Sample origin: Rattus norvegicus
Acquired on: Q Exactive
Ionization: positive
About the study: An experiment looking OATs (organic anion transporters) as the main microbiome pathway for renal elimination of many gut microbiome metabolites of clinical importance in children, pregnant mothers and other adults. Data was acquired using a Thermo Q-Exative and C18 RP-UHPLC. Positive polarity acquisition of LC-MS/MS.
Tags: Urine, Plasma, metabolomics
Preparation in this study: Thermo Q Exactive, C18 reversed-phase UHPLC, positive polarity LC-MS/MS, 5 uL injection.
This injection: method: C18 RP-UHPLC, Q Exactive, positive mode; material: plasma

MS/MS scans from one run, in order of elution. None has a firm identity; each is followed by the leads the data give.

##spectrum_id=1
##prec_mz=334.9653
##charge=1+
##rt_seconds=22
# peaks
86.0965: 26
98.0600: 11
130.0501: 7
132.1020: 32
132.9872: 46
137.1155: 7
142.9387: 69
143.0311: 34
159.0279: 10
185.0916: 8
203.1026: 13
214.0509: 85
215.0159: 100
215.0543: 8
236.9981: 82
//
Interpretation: Low-mass fragments fit 132.1020 C6H14NO2+, 130.0501 C5H8NO3+, 98.0600 C5H8NO+, 86.0965 C5H12N+.

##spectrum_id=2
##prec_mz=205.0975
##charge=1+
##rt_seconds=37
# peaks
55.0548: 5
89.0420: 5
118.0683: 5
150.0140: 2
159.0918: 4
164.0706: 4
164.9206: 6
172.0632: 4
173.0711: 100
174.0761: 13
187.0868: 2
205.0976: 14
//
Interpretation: Likely formula C11H12N2O2 ([M+H]+, ion C11H13N2O2+).

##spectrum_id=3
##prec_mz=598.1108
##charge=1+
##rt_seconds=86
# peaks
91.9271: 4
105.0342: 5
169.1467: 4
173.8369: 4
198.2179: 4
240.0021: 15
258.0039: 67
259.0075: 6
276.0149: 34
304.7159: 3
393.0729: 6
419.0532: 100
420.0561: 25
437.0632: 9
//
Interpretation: Ranked ion formulas (unconfirmed): C28H25NO12P+ (score 0.09, explains 85%).

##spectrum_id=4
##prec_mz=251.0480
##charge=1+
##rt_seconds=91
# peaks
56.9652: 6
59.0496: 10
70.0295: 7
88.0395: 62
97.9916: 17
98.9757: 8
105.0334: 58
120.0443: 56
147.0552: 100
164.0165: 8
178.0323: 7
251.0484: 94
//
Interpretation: Likely formula C11H10N2O3S ([M+H]+, ion C11H11N2O3S+).
Structure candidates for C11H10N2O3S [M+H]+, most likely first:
O=C(O)C1CSC(c2nc3ccccc3o2)N1 (in silico) (5%)
O=C(O)C1CSC2(N1)C(=O)Nc1ccccc12 (3%)
O=C(O)C1CSC2Nc3ccccc3C(=O)N21 (in silico) (3%)
not listed (89%)

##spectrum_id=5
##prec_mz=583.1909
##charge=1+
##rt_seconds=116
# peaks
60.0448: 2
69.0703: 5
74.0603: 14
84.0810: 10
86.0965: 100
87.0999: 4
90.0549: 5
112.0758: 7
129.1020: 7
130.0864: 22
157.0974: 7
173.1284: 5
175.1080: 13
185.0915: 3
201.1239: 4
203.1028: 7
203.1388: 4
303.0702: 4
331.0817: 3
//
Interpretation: Low-mass fragments fit 173.1284 C8H17N2O2+, 157.0974 C7H13N2O2+, 130.0864 C6H12NO2+, 129.1020 C6H13N2O+, 112.0758 C6H10NO+, 86.0965 C5H12N+, 84.0810 C5H10N+, 74.0603 C3H8NO+.

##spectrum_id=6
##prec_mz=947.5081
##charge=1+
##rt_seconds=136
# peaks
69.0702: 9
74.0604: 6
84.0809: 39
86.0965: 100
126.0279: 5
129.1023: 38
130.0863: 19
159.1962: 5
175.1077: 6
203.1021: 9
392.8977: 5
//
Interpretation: Low-mass fragments fit 130.0863 C6H12NO2+, 129.1023 C6H13N2O+, 86.0965 C5H12N+, 84.0809 C5H10N+, 74.0604 C3H8NO+, 69.0702 C5H9+.

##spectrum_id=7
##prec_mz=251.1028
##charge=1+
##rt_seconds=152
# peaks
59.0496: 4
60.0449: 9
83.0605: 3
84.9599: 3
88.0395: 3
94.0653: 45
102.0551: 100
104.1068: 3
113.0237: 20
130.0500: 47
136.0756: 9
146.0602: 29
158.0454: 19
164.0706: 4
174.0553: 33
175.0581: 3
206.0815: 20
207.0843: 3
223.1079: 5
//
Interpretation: Fragment formulas: 130.0500 C5H8NO3+, 102.0551 C4H8NO2+, 94.0653 C6H8N+. [M+H]+ of C12H14N2O4; a weak lead is methyl 4-(2-aminophenyl)-2-formamido-4-oxobutanoate, COC(=O)C(CC(=O)c1ccccc1N)NC=O or something close to it. Likely class: Carboxylic acids and derivatives.
Structure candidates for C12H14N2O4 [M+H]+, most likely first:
methyl 4-(2-aminophenyl)-2-formamido-4-oxobutanoate, COC(=O)C(CC(=O)c1ccccc1N)NC=O (34%)
not listed (66%)

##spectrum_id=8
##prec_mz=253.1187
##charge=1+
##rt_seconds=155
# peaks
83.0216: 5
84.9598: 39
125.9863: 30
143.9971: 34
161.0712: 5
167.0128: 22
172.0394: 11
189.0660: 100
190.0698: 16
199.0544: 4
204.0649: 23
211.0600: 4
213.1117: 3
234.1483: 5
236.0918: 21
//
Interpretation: Assigned ions: 236.0918 C12H14NO4+, 204.0649 C11H10NO3+, 189.0660 C10H9N2O2+. Best ion formula, uncertain: C12H17N2O4+.

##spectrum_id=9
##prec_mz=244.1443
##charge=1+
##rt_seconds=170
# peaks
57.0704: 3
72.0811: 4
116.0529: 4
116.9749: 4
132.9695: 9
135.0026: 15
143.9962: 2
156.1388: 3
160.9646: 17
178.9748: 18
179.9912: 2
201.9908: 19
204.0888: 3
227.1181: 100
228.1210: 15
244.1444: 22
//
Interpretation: Best ion formula, uncertain: C14H18N3O+.

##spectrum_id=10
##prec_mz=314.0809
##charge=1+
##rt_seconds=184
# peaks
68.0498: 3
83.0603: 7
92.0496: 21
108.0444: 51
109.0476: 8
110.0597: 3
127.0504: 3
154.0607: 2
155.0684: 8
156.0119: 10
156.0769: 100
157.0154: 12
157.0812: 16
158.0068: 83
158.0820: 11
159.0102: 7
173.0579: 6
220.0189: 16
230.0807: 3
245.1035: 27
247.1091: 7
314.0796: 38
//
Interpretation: Low-mass fragments fit 156.0769 C6H10N3O2+, 108.0444 C6H6NO+, 92.0496 C6H6N+, 83.0603 C4H7N2+.

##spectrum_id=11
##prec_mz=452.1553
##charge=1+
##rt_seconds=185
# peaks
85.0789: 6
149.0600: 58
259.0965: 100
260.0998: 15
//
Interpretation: Fragments: 259.0965 C15H15O4+, 149.0600 C9H9O2+. Likely formula C21H22O10 ([M+NH4]+, ion C21H26NO10+).
Structure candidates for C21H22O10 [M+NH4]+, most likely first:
O=C(CCc1ccccc1O)c1cc(O)ccc1OC1OC(C(=O)O)C(O)C(O)C1O (12%)
O=C(CCc1ccccc1O)c1cc(OC2OC(C(=O)O)C(O)C(O)C2O)ccc1O (8%)
not listed (80%)

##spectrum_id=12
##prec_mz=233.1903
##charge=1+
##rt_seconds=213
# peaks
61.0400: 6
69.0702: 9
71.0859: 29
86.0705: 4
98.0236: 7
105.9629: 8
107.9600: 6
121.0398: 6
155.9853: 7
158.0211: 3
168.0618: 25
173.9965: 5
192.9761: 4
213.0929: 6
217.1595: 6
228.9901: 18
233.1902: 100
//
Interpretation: Main product ions: 217.1595 C15H21O+, 71.0859 C5H11+, 69.0702 C5H9+. Best ion formula, uncertain: C16H25O+.

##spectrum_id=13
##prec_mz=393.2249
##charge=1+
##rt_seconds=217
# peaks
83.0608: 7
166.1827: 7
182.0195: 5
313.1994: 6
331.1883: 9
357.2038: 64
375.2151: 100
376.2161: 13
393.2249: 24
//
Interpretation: Fragment formulas: 375.2151 C20H32NaO5+, 331.1883 C18H28NaO4+, 313.1994 C15H30NaO5+. [M+Na]+ of C20H34O6; best candidate, uncertain: TXB2, CCCCCC(O)C=CC1OC(O)CC(O)C1CC=CCCCC(=O)O.
Structure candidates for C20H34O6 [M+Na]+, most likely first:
TXB2, CCCCCC(O)C=CC1OC(O)CC(O)C1CC=CCCCC(=O)O (52%)
6-keto-PGF1a, CCCCCC(O)C=CC1C(O)CC(O)C1CC(=O)CCCCC(=O)O (8%)
not listed (40%)

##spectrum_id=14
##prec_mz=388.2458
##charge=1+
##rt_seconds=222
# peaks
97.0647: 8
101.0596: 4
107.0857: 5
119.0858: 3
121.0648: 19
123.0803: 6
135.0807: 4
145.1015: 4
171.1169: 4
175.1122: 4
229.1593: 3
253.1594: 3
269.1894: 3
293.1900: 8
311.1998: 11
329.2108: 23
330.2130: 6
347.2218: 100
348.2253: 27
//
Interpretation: Low-mass fragments fit 123.0803 C8H11O+, 121.0648 C8H9O+, 97.0647 C6H9O+.

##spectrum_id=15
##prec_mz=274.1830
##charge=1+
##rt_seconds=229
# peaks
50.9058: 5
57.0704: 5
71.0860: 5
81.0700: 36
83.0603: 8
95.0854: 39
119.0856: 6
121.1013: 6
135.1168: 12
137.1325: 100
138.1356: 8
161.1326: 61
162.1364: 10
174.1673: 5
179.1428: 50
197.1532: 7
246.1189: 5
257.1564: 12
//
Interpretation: Assigned ions: 179.1428 C12H19O+, 161.1326 C12H17+, 137.1325 C10H17+, 95.0854 C7H11+. Best ion formula, uncertain: C14H28NO2S+.

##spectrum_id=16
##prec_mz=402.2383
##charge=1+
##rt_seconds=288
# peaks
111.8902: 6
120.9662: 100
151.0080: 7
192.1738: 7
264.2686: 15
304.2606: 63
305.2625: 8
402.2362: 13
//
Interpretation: Main product ions: 304.2606 C18H35NNaO+, 192.1738 C13H22N+. Composition C18H38NNaO5P+; not identified further. Much of the strong signal is not assigned to this ion.

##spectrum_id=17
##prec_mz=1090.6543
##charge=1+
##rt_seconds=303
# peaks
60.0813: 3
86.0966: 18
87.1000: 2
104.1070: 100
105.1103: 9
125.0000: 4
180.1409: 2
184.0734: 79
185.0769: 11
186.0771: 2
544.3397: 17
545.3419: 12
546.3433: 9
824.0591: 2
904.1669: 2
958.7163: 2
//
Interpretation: Low-mass fragments fit 104.1070 C5H14NO+, 86.0966 C5H12N+.
